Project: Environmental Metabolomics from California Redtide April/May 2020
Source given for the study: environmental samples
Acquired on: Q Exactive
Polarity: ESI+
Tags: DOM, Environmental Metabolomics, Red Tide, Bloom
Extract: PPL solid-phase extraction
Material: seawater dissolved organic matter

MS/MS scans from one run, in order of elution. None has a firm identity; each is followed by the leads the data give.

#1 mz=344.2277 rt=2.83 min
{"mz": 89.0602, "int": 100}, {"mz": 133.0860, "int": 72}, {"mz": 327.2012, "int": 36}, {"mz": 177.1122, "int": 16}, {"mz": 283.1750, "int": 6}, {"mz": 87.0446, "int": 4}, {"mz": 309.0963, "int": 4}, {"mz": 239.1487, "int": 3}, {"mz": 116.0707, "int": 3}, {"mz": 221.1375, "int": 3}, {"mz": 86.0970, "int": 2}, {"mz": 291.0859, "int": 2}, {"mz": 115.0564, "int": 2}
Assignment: Likely heptaethylene glycol, OCCOCCOCCOCCOCCOCCOCCO (C14H30O8, [M+NH4]+). Class: Organooxygen compounds. Confidence 0.85.
Ranked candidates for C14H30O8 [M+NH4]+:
- heptaethylene glycol, OCCOCCOCCOCCOCCOCCOCCO, p=85%
- other, p=15%
Assigned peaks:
- m/z 327.2012 C14H31O8+ (loss of NH3)
- m/z 283.1750 C12H27O7+ (loss of C2H7NO)
- m/z 177.1122 C8H17O4+
- m/z 89.0602 C4H9O2+
- m/z 87.0446 C4H7O2+

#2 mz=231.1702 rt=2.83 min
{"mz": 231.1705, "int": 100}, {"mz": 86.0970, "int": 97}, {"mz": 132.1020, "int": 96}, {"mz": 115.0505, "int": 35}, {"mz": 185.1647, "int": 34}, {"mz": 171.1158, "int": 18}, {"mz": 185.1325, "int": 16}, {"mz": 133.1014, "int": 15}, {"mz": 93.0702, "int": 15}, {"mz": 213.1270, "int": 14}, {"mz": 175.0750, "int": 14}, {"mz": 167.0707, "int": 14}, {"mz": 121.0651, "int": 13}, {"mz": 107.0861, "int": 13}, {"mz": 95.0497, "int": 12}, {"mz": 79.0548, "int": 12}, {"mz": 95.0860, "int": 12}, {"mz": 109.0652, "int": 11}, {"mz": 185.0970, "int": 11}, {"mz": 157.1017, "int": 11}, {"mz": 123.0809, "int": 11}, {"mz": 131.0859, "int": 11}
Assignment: Ion C11H23N2O3+, likely [M+H]+ of C11H22N2O3; structure open. Class: Carboxylic acids and derivatives. A better scan would help confirm this. Confidence 0.85.
Assigned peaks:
- m/z 231.1705 precursor
- m/z 185.1647 C10H21N2O+ (loss of CH2O2)
- m/z 132.1020 C6H14NO2+ (loss of C5H9NO)
- m/z 131.0859 C10H11+
- m/z 121.0651 C8H9O+
- m/z 115.0505 C4H7N2O2+
- m/z 109.0652 C7H9O+
- m/z 107.0861 C8H11+
- m/z 95.0860 C7H11+
- m/z 95.0497 C6H7O+
- m/z 93.0702 C7H9+
- m/z 86.0970 C5H12N+
- m/z 79.0548 C6H7+

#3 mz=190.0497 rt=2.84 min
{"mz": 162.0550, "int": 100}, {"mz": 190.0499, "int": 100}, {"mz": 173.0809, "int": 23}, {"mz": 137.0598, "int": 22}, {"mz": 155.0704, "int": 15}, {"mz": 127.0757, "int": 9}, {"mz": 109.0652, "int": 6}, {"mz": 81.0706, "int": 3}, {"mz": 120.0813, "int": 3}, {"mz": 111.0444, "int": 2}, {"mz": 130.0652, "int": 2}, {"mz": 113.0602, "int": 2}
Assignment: Tentatively Kynurenic acid, O=C(O)c1cc(=O)c2ccccc2[nH]1 (C10H7NO3, [M+H]+). Confidence 0.63.
Ranked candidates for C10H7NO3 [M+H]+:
- Kynurenic acid, O=C(O)c1cc(=O)c2ccccc2[nH]1, p=63%
- 8-hydroxy-2-quinolinecarboxylic acid, O=C(O)c1ccc2cccc(O)c2n1, p=6%
- other, p=31%
Assigned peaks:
- m/z 190.0499 precursor
- m/z 162.0550 C9H8NO2+ (loss of CO)

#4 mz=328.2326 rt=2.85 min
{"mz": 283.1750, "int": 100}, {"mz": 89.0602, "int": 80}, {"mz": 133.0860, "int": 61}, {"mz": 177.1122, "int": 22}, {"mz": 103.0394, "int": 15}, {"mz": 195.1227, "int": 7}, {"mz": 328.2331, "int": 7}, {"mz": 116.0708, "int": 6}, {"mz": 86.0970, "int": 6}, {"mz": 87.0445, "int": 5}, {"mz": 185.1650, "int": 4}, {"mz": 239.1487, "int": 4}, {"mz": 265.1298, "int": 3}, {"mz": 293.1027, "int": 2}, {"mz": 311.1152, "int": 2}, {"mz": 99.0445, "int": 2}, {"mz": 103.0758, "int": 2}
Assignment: Tentatively CCOCCOCCOCCOCCOCCOCCO (C14H30O7, [M+NH4]+). Class: Organooxygen compounds. Confidence 0.61.
Ranked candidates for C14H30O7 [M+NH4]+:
- CCOCCOCCOCCOCCOCCOCCO, p=61%
- other, p=39%
Assigned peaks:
- m/z 328.2331 precursor
- m/z 283.1750 C12H27O7+ (loss of C2H7N)
- m/z 195.1227 C8H19O5+
- m/z 177.1122 C8H17O4+
- m/z 103.0394 C4H7O3+
- m/z 89.0602 C4H9O2+
- m/z 87.0445 C4H7O2+

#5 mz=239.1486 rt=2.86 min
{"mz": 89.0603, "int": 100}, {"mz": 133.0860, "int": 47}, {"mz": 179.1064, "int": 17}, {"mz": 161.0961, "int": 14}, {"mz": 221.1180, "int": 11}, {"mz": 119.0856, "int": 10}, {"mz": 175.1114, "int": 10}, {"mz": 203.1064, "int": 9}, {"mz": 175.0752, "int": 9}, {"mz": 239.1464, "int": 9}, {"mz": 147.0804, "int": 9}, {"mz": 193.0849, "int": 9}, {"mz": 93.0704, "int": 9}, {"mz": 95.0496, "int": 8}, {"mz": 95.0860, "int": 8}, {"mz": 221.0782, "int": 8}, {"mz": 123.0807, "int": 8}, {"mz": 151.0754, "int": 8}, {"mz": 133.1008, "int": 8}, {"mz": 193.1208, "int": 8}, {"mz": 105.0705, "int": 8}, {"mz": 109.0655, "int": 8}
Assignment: Best ion formula, uncertain: C10H23O6+. Confidence 0.60.
Ranked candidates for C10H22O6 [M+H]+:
- pentaethylene glycol, OCCOCCOCCOCCOCCO, p=41%
- other, p=59%
Assigned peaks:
- m/z 151.0754 C9H11O2+ (loss of CH12O4)
- m/z 119.0856 C9H11+
- m/z 109.0655 C7H9O+
- m/z 105.0705 C8H9+
- m/z 95.0860 C7H11+
- m/z 95.0496 C6H7O+
- m/z 93.0704 C7H9+
- m/z 89.0603 C4H9O2+

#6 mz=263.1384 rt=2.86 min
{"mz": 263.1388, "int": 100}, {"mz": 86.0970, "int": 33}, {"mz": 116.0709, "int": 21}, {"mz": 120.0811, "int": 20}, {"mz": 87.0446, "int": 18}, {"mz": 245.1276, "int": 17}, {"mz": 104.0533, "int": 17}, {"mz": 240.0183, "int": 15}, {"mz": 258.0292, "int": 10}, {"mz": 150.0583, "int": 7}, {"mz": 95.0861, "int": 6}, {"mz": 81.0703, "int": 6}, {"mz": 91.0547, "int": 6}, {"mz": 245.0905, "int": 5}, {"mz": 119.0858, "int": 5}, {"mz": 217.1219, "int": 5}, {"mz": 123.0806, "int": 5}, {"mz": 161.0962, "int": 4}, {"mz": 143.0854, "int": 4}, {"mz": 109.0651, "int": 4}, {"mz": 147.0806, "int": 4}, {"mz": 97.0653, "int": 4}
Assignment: Ion C14H19N2O3+, likely [M+H]+ of C14H18N2O3; structure open. Class: Carboxylic acids and derivatives. A better scan would help confirm this. Confidence 0.85.
Ranked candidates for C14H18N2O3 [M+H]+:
- Prolylyphenylalanine, O=C(O)C(Cc1ccccc1)NC(=O)C1CCCN1, p=41%
- other, p=59%
Assigned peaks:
- m/z 263.1388 precursor
- m/z 161.0962 C11H13O+
- m/z 147.0806 C10H11O+
- m/z 143.0854 C11H11+
- m/z 120.0811 C8H10N+
- m/z 119.0858 C9H11+
- m/z 116.0709 C5H10NO2+
- m/z 109.0651 C7H9O+
- m/z 97.0653 C6H9O+
- m/z 95.0861 C7H11+
- m/z 91.0547 C7H7+
- m/z 87.0446 C4H7O2+
- m/z 86.0970 C5H12N+
- m/z 81.0703 C6H9+

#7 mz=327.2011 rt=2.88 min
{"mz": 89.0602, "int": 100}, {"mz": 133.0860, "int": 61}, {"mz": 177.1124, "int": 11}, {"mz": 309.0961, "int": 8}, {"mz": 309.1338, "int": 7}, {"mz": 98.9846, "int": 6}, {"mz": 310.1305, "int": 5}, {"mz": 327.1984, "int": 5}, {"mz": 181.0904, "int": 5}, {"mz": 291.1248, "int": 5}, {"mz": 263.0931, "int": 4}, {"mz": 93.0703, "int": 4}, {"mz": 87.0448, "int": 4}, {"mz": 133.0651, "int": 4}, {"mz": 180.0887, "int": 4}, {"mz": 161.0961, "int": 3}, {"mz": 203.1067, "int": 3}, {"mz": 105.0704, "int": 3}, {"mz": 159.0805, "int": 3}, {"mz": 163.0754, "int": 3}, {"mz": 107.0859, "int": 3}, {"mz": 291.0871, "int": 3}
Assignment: [M+H]+ of C14H30O8; a weak lead is heptaethylene glycol, OCCOCCOCCOCCOCCOCCOCCO or something close to it. Confidence 0.68.
Ranked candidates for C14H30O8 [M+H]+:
- heptaethylene glycol, OCCOCCOCCOCCOCCOCCOCCO, p=13%
- other, p=87%
Assigned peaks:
- m/z 327.1984 precursor
- m/z 177.1124 C8H17O4+
- m/z 93.0703 C7H9+
- m/z 89.0602 C4H9O2+

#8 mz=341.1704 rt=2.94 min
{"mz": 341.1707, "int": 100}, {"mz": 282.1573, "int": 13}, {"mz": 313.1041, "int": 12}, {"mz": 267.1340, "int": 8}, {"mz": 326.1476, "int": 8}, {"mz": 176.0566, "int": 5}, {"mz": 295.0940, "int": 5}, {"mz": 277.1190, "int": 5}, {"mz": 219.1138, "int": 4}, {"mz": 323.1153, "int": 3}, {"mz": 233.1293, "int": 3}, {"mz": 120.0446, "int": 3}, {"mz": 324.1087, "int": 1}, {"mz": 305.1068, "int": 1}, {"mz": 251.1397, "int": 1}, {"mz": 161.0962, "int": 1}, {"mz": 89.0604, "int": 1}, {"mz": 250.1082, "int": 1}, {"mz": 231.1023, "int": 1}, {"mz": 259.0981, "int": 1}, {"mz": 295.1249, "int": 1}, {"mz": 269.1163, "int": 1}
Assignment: Reads as metal adduct ion. Confidence 0.52.

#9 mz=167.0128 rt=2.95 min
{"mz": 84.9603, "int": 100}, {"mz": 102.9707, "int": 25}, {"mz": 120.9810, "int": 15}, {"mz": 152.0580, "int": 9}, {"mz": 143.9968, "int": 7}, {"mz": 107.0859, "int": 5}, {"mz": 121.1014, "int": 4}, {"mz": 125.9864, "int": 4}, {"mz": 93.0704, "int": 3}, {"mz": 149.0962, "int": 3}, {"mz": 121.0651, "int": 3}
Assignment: Reads as inorganic or metal-containing ion. Confidence 0.80.

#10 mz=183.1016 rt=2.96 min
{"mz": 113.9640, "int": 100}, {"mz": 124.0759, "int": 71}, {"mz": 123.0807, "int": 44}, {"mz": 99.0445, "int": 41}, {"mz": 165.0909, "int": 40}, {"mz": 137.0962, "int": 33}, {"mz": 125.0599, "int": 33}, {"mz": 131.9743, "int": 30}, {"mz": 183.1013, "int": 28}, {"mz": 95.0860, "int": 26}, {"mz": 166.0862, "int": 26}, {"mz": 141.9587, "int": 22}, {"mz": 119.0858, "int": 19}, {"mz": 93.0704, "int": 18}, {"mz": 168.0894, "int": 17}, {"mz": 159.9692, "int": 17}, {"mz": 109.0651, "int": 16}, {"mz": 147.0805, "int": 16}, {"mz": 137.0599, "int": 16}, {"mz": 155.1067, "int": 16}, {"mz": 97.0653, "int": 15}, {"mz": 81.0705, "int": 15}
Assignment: Ion C10H15O3+, likely [M+H]+ of C10H14O3; structure open. Confidence 0.81.
Assigned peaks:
- m/z 183.1013 precursor
- m/z 165.0909 C10H13O2+ (loss of H2O)
- m/z 155.1067 C9H15O2+ (loss of CO)
- m/z 147.0805 C10H11O+ (loss of 2 H2O)
- m/z 137.0962 C9H13O+ (loss of CH2O2)
- m/z 137.0599 C8H9O2+ (loss of C2H6O)
- m/z 125.0599 C7H9O2+ (loss of C3H6O)
- m/z 119.0858 C9H11+ (loss of CH2O2 + H2O)
- m/z 109.0651 C7H9O+ (loss of C3H6O2)
- m/z 99.0445 C5H7O2+ (loss of C5H8O)
- m/z 97.0653 C6H9O+ (loss of C4H6O2)
- m/z 95.0860 C7H11+ (loss of C3H4O3)
- m/z 93.0704 C7H9+ (loss of C3H6O3)
- m/z 81.0705 C6H9+

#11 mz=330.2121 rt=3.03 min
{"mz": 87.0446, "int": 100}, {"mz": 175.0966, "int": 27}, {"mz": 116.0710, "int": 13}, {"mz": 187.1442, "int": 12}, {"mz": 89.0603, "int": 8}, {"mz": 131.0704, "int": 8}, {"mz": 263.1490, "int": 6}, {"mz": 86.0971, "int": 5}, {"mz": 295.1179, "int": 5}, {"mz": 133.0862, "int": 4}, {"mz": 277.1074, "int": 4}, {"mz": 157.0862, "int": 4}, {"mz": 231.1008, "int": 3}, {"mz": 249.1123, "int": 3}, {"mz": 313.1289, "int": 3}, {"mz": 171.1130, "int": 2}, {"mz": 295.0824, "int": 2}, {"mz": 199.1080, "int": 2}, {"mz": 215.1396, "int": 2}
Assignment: Small ions: 116.0710 C5H10NO2+, 89.0603 C4H9O2+, 87.0446 C4H7O2+, 86.0971 C5H12N+.

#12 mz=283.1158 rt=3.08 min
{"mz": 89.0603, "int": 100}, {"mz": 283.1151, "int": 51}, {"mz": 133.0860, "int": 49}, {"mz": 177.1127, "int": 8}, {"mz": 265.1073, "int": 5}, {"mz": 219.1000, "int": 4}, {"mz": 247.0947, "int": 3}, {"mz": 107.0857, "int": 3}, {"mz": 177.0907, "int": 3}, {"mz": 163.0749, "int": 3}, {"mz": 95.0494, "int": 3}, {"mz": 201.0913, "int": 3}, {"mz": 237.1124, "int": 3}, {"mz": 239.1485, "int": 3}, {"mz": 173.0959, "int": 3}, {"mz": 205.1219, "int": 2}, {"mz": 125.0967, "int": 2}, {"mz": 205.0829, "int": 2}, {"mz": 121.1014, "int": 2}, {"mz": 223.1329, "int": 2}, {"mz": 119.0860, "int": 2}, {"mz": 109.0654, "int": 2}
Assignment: Best ion formula, uncertain: C12H20NaO6+. A better scan would help confirm this. Confidence 0.71.
Assigned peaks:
- m/z 283.1151 precursor
- m/z 219.1000 C11H16NaO3+ (loss of CH2O2 + H2O)
- m/z 177.1127 C8H17O4+
- m/z 89.0603 C4H9O2+

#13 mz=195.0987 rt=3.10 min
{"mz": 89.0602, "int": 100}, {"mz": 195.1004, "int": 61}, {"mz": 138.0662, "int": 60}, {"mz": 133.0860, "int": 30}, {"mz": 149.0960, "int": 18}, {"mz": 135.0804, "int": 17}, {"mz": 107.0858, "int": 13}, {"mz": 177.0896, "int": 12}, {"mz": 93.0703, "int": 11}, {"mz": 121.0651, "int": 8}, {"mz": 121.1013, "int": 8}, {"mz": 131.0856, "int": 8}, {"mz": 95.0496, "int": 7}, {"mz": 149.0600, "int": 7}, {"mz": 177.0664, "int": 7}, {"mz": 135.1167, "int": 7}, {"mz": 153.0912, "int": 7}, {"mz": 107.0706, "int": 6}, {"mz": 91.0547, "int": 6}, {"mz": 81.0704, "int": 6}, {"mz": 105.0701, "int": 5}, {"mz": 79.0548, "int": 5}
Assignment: Best ion formula, uncertain: C9H16NaO3+. The call may need more than this one scan. Confidence 0.73.
Assigned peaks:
- m/z 195.1004 precursor
- m/z 177.0896 C9H14NaO2+ (loss of H2O)
- m/z 153.0912 C9H13O2+ (loss of H3NaO)
- m/z 121.0651 C8H9O+ (loss of CH7NaO2)
- m/z 107.0858 C8H11+ (loss of CH5NaO3)
- m/z 107.0706 C4H11O3+ (loss of C5H5Na)
- m/z 105.0701 C8H9+ (loss of CH7NaO3)
- m/z 95.0496 C6H7O+
- m/z 93.0703 C7H9+
- m/z 91.0547 C7H7+
- m/z 89.0602 C4H9O2+
- m/z 81.0704 C6H9+
- m/z 79.0548 C6H7+

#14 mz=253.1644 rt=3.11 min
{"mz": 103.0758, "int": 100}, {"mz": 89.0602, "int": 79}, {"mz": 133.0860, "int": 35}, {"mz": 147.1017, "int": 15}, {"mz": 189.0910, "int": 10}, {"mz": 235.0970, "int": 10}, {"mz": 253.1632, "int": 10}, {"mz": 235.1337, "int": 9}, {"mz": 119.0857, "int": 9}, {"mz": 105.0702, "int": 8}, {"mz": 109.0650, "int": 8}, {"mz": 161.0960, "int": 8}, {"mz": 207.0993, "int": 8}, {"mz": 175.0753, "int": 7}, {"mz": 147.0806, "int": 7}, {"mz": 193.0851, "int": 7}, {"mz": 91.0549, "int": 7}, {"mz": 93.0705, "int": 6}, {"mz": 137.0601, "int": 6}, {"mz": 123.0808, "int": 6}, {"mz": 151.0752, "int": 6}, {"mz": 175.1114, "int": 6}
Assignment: Ion C11H25O6+, likely [M+H]+ of C11H24O6; structure open. Class: Organooxygen compounds. A better scan would help confirm this. Confidence 0.91.
Assigned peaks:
- m/z 253.1632 precursor
- m/z 151.0752 C9H11O2+
- m/z 147.1017 C7H15O3+
- m/z 137.0601 C8H9O2+
- m/z 119.0857 C9H11+
- m/z 109.0650 C7H9O+
- m/z 105.0702 C8H9+
- m/z 103.0758 C5H11O2+
- m/z 93.0705 C7H9+
- m/z 91.0549 C7H7+
- m/z 89.0602 C4H9O2+

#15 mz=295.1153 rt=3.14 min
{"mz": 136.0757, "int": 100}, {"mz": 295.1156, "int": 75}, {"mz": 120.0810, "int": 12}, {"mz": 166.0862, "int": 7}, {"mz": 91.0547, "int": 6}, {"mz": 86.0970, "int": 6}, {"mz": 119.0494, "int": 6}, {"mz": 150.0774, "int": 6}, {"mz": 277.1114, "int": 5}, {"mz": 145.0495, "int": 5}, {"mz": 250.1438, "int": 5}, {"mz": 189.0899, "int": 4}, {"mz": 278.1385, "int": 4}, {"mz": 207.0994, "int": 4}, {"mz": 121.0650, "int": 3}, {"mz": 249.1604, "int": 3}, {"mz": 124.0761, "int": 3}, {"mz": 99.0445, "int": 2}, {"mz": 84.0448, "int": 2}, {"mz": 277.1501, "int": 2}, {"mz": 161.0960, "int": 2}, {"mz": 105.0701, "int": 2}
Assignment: Ion C11H15N6O4+, likely [M+H]+ of C11H14N6O4; structure open. A better scan would help confirm this. Confidence 0.72.
Assigned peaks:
- m/z 295.1156 precursor
- m/z 150.0774 C6H8N5+
- m/z 145.0495 C6H9O4+
- m/z 136.0757 C8H10NO+
- m/z 120.0810 C8H10N+
- m/z 91.0547 C7H7+
- m/z 86.0970 C5H12N+
